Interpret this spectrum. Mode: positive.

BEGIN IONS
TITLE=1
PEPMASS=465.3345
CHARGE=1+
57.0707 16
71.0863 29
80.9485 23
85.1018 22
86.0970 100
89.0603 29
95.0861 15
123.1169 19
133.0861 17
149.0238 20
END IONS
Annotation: Small ions: 133.0861 C6H13O3+, 95.0861 C7H11+, 89.0603 C4H9O2+, 86.0970 C5H12N+, 85.1018 C6H13+, 71.0863 C5H11+. Commonly read as 133.0861 (polyethylene glycol unit), 89.0603 (polyethylene glycol unit), 86.0970 (leucine or isoleucine immonium), though other structures fit. It comes off at 7.4 min.

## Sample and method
Sample origin: Mus musculus
Acquired on: Q Exactive Plus
Study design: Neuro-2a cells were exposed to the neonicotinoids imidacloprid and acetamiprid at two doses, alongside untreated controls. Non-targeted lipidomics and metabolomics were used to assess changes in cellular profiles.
Sample metadata: treatment: acetamiprid; strain: Neuro-2a; material: cells
Dataset: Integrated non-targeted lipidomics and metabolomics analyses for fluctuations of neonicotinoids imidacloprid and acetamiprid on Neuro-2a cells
